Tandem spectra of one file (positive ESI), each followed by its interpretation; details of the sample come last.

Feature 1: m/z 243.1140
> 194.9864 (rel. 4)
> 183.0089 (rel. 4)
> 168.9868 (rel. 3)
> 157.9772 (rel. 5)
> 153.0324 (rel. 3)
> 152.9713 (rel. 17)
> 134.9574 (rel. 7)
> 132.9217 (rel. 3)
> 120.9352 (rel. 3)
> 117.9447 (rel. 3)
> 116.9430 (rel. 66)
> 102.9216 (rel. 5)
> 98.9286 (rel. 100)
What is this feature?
Likely inorganic or metal-containing ion. Confidence 0.80. Retention 268 s.

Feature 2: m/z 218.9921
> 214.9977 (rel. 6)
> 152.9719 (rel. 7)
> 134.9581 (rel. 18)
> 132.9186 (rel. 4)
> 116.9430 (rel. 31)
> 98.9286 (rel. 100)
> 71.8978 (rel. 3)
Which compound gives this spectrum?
Likely inorganic or metal-containing ion. Confidence 0.65. Retention 94 s.

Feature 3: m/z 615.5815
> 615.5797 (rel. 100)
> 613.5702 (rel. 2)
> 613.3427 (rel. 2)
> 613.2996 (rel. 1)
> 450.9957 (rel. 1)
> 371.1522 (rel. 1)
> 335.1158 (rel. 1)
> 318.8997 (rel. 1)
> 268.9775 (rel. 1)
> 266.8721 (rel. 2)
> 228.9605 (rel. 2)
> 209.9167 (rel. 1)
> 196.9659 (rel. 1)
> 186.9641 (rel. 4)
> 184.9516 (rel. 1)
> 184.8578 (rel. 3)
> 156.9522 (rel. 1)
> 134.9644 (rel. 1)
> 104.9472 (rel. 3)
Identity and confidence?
Likely inorganic or metal-containing ion. Confidence 0.65. Retention 548 s.

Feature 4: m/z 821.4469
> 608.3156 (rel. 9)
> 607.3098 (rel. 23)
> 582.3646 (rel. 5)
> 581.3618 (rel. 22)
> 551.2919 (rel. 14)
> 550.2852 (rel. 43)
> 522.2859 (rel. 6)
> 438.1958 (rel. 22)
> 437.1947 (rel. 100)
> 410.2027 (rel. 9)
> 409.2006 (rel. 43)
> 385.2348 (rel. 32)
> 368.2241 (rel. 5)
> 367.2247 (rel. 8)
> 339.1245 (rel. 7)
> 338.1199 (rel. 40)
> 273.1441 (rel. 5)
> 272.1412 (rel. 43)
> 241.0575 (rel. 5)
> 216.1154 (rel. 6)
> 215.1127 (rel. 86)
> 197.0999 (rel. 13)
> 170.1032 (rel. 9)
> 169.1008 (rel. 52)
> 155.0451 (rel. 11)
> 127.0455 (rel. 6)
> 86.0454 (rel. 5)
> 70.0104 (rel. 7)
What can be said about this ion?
Formula: undetermined. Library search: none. Retention 189 s.

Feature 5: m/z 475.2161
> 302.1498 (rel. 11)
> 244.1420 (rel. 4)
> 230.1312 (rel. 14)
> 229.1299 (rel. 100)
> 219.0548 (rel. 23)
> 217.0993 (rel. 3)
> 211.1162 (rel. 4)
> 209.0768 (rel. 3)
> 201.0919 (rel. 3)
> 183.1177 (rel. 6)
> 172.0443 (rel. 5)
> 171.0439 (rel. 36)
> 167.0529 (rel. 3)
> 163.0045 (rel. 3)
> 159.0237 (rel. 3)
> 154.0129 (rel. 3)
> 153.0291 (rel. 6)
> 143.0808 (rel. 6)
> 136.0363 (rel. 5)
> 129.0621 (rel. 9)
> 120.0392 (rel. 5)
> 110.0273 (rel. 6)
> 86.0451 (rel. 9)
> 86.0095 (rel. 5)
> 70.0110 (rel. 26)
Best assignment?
Formula: undetermined. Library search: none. Retention 170 s.

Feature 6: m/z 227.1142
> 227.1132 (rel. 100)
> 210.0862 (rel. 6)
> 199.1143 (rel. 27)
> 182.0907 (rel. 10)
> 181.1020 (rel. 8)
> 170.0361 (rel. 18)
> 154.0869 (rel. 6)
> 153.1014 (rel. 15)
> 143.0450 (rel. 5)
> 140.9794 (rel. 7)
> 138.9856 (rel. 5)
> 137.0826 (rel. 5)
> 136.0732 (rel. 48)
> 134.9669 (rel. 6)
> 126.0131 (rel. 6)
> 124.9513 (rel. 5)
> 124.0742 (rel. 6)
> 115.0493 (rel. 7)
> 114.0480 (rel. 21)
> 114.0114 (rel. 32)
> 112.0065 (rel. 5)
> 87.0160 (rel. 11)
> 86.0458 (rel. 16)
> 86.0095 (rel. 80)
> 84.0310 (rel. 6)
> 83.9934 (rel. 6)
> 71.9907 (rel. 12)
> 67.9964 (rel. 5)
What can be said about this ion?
Formula: undetermined. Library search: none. Retention 130 s.

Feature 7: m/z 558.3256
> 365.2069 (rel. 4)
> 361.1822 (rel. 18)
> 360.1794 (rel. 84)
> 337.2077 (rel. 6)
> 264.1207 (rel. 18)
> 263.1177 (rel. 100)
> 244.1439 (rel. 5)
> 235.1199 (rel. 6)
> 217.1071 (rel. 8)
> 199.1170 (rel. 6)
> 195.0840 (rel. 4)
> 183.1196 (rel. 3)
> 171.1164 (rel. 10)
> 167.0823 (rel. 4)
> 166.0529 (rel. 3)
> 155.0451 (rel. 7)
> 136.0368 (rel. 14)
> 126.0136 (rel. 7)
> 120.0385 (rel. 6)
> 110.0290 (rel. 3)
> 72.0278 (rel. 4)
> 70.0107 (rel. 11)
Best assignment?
Formula: undetermined. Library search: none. Retention 187 s.

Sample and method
Organism: Bacteroides thetaiotaomicron
MS platform: impact HD
Extract: 50% methanol-water
Medium: diluted BHI
Setting: anaerobic
Treatment: coffee extract
Strain: VPI-5482
Time: 48 h
Dataset: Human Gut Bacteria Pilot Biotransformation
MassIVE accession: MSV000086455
